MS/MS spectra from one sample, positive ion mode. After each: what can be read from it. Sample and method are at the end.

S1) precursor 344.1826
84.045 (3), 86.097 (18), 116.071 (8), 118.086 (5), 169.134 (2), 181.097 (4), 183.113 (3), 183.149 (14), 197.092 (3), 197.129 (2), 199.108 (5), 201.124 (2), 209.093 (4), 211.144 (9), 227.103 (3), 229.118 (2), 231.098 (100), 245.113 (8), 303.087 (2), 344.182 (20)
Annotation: [M+H]+ of C15H25N3O6; a weak lead is Ile-Pro-Asp, CCC(C)C(N)C(=O)N1CCCC1C(=O)NC(CC(=O)O)C(=O)O or something close to it. Retention 43 s.
Annotated peaks: 86.097 = C5H12N+; 116.071 = C5H10NO2+; 118.086 = C5H12NO2+; 181.097 = C9H13N2O2+; 183.149 = C10H19N2O+; 199.108 = C9H15N2O3+; 211.144 = C11H19N2O2+; 231.098 = C9H15N2O5+; 245.113 = C10H17N2O5+ (C5H9NO lost); 344.182 = C15H26N3O6+ precursor
Candidates for C15H25N3O6 [M+H]+, with the chance of each: 16% Ile-Pro-Asp, CCC(C)C(N)C(=O)N1CCCC1C(=O)NC(CC(=O)O)C(=O)O; 14% Leu-Pro-Asp, CC(C)CC(N)C(=O)N1CCCC1C(=O)NC(CC(=O)O)C(=O)O; 70% other

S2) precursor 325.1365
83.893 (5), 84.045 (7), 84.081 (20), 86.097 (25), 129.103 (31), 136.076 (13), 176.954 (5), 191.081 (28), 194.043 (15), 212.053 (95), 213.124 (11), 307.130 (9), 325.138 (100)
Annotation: Likely formula C13H22N2O6 ([M+Na]+, ion C13H22N2NaO6+). Likely class: Carboxylic acids and derivatives. A better scan would help confirm this. Retention 122 s.
Annotated peaks: 84.045 = C4H6NO+; 84.081 = C5H10N+; 86.097 = C5H12N+; 129.103 = C6H13N2O+; 136.076 = C8H10NO+; 191.081 = C10H11N2O2+; 194.043 = C7H9NNaO4+; 212.053 = C7H11NNaO5+; 213.124 = C10H17N2O3+; 325.138 = C13H22N2NaO6+ precursor

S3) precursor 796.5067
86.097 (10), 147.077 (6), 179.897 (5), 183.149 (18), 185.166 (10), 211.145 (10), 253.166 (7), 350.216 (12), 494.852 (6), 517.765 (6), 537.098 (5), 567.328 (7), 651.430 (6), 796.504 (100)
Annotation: Likely formula C36H65N11O9 ([M+H]+, ion C36H66N11O9+). Likely class: Polypeptides. A better scan would help confirm this. Retention 133 s.
Annotated peaks: 86.097 = C5H12N+; 147.077 = C5H11N2O3+; 183.149 = C10H19N2O+; 185.166 = C10H21N2O+; 211.145 = C11H19N2O2+; 253.166 = C12H21N4O2+; 350.216 = C12H28N7O5+; 567.328 = C29H47N2O9+; 651.430 = C30H55N10O6+; 796.504 = C36H66N11O9+ precursor

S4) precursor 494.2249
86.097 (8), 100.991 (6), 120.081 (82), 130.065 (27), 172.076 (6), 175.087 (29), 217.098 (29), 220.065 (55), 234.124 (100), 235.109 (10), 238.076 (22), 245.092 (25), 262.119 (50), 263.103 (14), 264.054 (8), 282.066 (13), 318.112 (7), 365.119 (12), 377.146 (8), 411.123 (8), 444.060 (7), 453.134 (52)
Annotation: Best ion formula, uncertain: C22H32N5O8+. Retention 138 s.
Annotated peaks: 86.097 = C5H12N+; 120.081 = C8H10N+; 130.065 = C9H8N+; 172.076 = C11H10NO+; 175.087 = C10H11N2O+; 217.098 = C12H13N2O2+; 234.124 = C12H16N3O2+; 235.109 = C12H15N2O3+; 245.092 = C13H13N2O3+; 262.119 = C13H16N3O3+; 263.103 = C13H15N2O4+; 318.112 = C20H16NO3+; 377.146 = C17H21N4O6+

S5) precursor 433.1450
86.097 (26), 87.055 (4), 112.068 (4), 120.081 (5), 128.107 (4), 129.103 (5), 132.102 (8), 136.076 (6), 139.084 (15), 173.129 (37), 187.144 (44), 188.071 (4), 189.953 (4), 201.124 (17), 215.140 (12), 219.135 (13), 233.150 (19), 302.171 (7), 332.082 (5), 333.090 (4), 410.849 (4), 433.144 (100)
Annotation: Small ions: 173.129 C8H17N2O2+, 136.076 C8H10NO+, 132.102 C6H14NO2+, 129.103 C6H13N2O+, 128.107 C7H14NO+, 120.081 C8H10N+, 87.055 C3H7N2O+, 86.097 C5H12N+. Retention 144 s.

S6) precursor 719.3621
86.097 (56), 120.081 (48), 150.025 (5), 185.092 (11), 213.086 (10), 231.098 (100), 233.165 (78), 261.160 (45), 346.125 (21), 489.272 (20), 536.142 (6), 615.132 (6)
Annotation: Small ions: 120.081 C8H10N+, 86.097 C5H12N+. Retention 159 s.

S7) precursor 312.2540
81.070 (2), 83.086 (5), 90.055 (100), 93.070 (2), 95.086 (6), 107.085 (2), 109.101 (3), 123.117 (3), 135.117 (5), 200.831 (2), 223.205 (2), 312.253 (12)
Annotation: Probably FA 15:1 amide of alanine, C18H33NO3, as [M+H]+. Retention 263 s.
Annotated peaks: 83.086 = C6H11+; 90.055 = C3H8NO2+; 95.086 = C7H11+; 135.117 = C10H15+; 312.253 = C18H34NO3+ precursor

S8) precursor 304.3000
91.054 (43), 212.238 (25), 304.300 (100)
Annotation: Benzododecinium, CCCCCCCCCCCC[N+](C)(C)Cc1ccccc1 or a close isomer (C21H38N, [M]+). Likely class: Benzene and substituted derivatives. Retention 317 s.
Annotated peaks: 91.054 = C7H7+; 212.238 = C14H30N+ (C7H8 lost); 304.300 = C21H38N+ precursor
Candidates for C21H38N [M]+, with the chance of each: 97% Benzododecinium, CCCCCCCCCCCC[N+](C)(C)Cc1ccccc1; 3% other

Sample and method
Species: Bacillus subtilis
Acquired on: Q Exactive
Title: Bacillus-Fungus interaction IV
Repository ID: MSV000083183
